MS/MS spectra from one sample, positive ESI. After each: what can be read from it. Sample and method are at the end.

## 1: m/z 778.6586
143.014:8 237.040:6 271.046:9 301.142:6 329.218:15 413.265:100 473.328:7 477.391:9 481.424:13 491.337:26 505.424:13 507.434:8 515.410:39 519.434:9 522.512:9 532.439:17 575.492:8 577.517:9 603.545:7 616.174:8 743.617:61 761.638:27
Best ion formula, uncertain: C47H88NO7+. The call may need more than this one scan. Retention 586 s.

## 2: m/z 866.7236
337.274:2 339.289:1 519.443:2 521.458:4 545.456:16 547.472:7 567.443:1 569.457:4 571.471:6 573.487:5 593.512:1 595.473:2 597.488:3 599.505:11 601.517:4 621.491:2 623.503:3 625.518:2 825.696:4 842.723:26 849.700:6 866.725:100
The ion is C55H96NO6+. Likely class: Glycerolipids. Retention 587 s.
Peaks: 866.725: C55H96NO6+ (precursor); 849.700: C55H93O6+ loss of NH3; 825.696: C53H93O6+ loss of C2H3N; 625.518: C41H69O4+; 623.503: C41H67O4+; 621.491: C41H65O4+; 601.517: C39H69O4+; 599.505: C39H67O4+; 597.488: C39H65O4+; 595.473: C39H63O4+; 573.487: C37H65O4+; 571.471: C37H63O4+; 569.457: C37H61O4+; 567.443: C37H59O4+; 547.472: C35H63O4+; 545.456: C35H61O4+; 521.458: C33H61O4+; 519.443: C33H59O4+; 339.289: C21H39O3+; 337.274: C21H37O3+

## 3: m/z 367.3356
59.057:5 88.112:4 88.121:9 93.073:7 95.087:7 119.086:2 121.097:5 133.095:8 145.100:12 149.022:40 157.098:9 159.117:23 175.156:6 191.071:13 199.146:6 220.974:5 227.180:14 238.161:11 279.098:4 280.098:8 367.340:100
The ion is C27H43+. This scan alone may not settle the call. Retention 589 s.

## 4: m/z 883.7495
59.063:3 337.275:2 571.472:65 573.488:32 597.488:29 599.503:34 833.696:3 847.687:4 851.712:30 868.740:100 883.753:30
The ion is C55H99N2O6+. Another ion of the same compound would help confirm this. Retention 590 s.

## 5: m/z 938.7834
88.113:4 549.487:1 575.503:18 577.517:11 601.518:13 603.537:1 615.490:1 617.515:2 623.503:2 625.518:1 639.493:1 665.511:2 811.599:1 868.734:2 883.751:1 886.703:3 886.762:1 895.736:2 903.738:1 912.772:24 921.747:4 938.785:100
Best ion formula, uncertain: C57H105NNaO7+. Another ion of the same compound would help confirm this. Retention 591 s.
Peaks: 938.785: C57H105NNaO7+ (precursor); 921.747: C57H102NaO7+ loss of NH3; 895.736: C55H100NaO7+ loss of C2H5N; 665.511: C41H70NaO5+; 639.493: C39H68NaO5+; 623.503: C39H68NaO4+; 88.113: C5H14N+

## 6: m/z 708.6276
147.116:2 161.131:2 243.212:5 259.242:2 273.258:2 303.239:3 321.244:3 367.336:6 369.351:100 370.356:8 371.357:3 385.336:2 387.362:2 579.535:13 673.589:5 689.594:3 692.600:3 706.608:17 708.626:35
Ion C47H82NO3+, likely [M+NH4]+ of C47H78O3; structure open. Retention 592 s.
Peaks: 708.626: C47H82NO3+ (precursor); 673.589: C47H77O2+ loss of H2O + NH3; 369.351: C27H45+; 367.336: C27H43+; 243.212: C18H27+

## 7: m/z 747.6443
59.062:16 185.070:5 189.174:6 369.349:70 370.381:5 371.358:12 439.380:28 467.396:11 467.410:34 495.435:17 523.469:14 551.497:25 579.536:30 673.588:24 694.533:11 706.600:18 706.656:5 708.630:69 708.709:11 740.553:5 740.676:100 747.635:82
Best ion formula, uncertain: C49H83N2O3+. Another ion of the same compound would help confirm this. Retention 592 s.
Peaks: 747.635: C49H83N2O3+ (precursor); 708.630: C47H82NO3+ loss of C2HN; 673.588: C47H77O2+ loss of C2H6N2O; 551.497: C37H63N2O+; 495.435: C33H55N2O+; 467.396: C31H51N2O+; 185.070: C11H9N2O+

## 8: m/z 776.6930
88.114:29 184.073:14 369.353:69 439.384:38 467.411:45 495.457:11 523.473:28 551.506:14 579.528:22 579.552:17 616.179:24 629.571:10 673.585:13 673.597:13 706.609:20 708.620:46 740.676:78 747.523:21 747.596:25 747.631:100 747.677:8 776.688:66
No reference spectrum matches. Formula: undetermined. Precursor loses 2 H2O to 740.676. Fragments with one fitting formula: 88.114 C5H14N+. Retention 592 s.

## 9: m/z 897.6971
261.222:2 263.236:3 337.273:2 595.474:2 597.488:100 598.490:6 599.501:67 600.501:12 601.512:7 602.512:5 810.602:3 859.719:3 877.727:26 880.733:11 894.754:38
Best ion formula, uncertain: C57H94NaO6+. Likely class: Glycerolipids. Retention 593 s.

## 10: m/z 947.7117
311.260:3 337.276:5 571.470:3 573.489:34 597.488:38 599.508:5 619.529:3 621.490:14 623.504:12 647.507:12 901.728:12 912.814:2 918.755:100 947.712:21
Best ion formula, uncertain: C61H96NaO6+. This scan alone may not settle the call. Retention 593 s.

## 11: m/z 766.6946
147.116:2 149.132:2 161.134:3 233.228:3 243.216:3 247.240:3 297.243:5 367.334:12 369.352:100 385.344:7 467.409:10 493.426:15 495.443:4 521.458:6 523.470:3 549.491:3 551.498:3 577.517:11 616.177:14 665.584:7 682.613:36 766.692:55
Best ion formula, uncertain: C47H92NO6+. Retention 594 s.
Peaks: 766.692: C47H92NO6+ (precursor); 682.613: C45H80NO3+ loss of C2H12O3; 577.517: C37H69O4+; 521.458: C33H61O4+; 495.443: C31H59O4+; 493.426: C31H57O4+; 467.409: C29H55O4+; 385.344: C27H45O+; 369.352: C27H45+; 367.334: C27H43+; 297.243: C18H33O3+

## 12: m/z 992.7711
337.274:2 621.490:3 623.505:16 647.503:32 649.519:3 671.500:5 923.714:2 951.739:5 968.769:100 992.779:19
The ion is C65H102NO6+. Retention 596 s.

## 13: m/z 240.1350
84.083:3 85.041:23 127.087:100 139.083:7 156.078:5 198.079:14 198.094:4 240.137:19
Best ion formula, uncertain: C11H18N3O3+. Retention 596 s.
Peaks: 240.137: C11H18N3O3+ (precursor); 127.087: C6H11N2O+; 85.041: C3H5N2O+

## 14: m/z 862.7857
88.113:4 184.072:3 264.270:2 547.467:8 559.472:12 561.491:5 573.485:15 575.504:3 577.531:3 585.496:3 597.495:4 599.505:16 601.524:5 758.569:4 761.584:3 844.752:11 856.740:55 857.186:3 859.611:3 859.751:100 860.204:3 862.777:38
Best ion formula, uncertain: C54H104NO6+. Much of the strong signal is not assigned to this ion. Retention 597 s.

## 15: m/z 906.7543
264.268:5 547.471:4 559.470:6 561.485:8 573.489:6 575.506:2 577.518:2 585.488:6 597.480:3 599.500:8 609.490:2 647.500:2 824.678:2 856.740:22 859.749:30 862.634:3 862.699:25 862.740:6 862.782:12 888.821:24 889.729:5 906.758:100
Best ion formula, uncertain: C58H100NO6+. Likely class: Glycerolipids. Retention 597 s.
Peaks: 906.758: C58H100NO6+ (precursor); 889.729: C58H97O6+ loss of NH3; 862.699: C55H92NO6+ loss of C3H8; 856.740: C54H98NO6+ loss of C4H2; 824.678: C52H90NO6+ loss of C6H10; 647.500: C43H67O4+; 609.490: C40H65O4+; 599.500: C39H67O4+; 585.488: C38H65O4+; 577.518: C37H69O4+; 575.506: C37H67O4+; 573.489: C37H65O4+; 561.485: C36H65O4+; 559.470: C36H63O4+; 547.471: C35H63O4+; 264.268: C18H34N+

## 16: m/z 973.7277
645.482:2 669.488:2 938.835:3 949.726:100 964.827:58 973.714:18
The ion is C63H98NaO6+. Another ion of the same compound would help confirm this. Retention 598 s.

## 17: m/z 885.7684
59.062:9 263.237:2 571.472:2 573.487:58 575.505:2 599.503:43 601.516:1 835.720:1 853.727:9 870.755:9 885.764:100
Best ion formula, uncertain: C55H101N2O6+. Another ion of the same compound would help confirm this. Retention 601 s.

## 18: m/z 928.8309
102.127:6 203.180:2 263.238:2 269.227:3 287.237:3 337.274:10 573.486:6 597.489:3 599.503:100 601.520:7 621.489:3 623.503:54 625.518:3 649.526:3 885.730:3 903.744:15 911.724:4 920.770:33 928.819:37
Best ion formula, uncertain: C59H110NO6+. Retention 602 s.

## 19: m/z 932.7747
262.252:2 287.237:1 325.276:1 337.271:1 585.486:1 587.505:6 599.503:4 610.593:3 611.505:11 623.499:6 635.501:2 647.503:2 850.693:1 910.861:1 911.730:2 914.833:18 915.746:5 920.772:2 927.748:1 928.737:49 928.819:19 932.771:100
Best ion formula, uncertain: C60H102NO6+. Retention 603 s.

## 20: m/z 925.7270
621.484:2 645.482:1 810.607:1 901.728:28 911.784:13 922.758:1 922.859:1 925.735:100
The ion is C59H98NaO6+. Another ion of the same compound would help confirm this. Retention 605 s.

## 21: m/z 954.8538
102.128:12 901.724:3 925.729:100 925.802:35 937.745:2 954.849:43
Best ion formula, uncertain: C61H112NO6+. Retention 605 s.

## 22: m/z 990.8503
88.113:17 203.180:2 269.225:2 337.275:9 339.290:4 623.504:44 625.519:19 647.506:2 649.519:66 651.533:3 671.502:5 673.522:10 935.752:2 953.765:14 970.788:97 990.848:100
Best ion formula, uncertain: C64H112NO6+. Retention 606 s.
Peaks: 990.848: C64H112NO6+ (precursor); 649.519: C43H69O4+; 625.519: C41H69O4+; 623.504: C41H67O4+; 337.275: C21H37O3+

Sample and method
Organism or sample type: Mus musculus
Sample metadata: treatment: maternal Western diet plus BPA; time: 10 months; material: plasma
Title: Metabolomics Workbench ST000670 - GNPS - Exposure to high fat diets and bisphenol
